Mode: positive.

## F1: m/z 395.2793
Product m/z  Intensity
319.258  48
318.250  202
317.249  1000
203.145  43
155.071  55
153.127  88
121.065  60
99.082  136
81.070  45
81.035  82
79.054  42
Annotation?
Likely formula C23H38O5 ([M+H]+, ion C23H39O5+). Estimated probability 0.71. Retention 361 s.
Peaks:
317.249 = C21H33O2+
155.071 = C8H11O3+
153.127 = C10H17O+
121.065 = C8H9O+
81.070 = C6H9+
79.054 = C6H7+

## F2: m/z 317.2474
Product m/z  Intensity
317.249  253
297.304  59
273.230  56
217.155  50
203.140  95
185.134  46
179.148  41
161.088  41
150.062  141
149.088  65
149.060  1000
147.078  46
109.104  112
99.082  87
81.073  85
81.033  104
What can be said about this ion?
Likely formula C21H32O2 ([M+H]+, ion C21H33O2+). Estimated probability 0.72. Retention 362 s.
Peaks:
317.249 = precursor
149.060 = C9H9O2+
81.033 = C5H5O+

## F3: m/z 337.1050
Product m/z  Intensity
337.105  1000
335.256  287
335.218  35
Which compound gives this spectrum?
Composition C18H18NaO5+; not identified further. This ion alone may not settle the call. Retention 362 s.

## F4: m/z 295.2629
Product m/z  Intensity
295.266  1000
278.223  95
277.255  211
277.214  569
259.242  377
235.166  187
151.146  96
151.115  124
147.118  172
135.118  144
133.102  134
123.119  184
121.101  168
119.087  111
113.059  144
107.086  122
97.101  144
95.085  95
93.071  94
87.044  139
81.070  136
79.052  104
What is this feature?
Mass differences fit 2 H2O to 259.242. Low-mass fragments fit 121.101 C9H13+, 113.059 C6H9O2+, 97.101 C7H13+, 95.085 C7H11+, 87.044 C4H7O2+, 81.070 C6H9+. No confident formula. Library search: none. Retention 363 s.

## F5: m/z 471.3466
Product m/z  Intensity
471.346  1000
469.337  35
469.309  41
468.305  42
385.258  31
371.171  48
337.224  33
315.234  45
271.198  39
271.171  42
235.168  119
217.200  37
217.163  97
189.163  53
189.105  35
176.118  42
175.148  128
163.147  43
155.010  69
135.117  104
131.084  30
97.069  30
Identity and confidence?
[M+H]+ of C30H46O4; best candidate, uncertain: enoxolone, CC1(C(=O)O)CCC2(C)CCC3(C)C(=CC(=O)C4C5(C)CCC(O)C(C)(C)C5CCC43C)C2C1. Retention 364 s.

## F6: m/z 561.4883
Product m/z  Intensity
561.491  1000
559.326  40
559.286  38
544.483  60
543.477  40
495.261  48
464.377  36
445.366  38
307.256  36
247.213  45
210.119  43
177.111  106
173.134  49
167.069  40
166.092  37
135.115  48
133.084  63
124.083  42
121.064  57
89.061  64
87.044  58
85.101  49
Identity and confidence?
Mass differences fit H2O to 543.477. Low-mass fragments fit 87.044 C4H7O2+, 85.101 C6H13+. No confident formula. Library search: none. Retention 364 s.

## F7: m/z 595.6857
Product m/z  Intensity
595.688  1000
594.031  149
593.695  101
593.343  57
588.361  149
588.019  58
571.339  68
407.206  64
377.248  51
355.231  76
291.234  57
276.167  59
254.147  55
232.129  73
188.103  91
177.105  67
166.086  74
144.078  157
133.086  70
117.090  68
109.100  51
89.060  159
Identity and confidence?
Low-mass fragments fit 133.086 C6H13O3+, 89.060 C4H9O2+. No confident formula. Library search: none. Retention 364 s.

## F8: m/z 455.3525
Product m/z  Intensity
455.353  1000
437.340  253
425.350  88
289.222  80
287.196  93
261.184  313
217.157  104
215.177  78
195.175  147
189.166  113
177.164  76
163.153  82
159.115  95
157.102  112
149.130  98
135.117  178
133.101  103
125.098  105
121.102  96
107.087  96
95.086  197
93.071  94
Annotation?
Composition C30H47O3+; not identified further. Retention 365 s.

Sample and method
Organism: Homo sapiens
MS platform: maXis
Study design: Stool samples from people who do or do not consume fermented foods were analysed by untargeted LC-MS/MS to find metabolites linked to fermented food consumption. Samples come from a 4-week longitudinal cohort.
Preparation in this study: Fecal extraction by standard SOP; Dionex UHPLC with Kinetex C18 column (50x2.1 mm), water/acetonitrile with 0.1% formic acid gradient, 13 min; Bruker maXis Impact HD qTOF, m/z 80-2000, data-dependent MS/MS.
Run details: material: feces
Title: Danone fermentation study
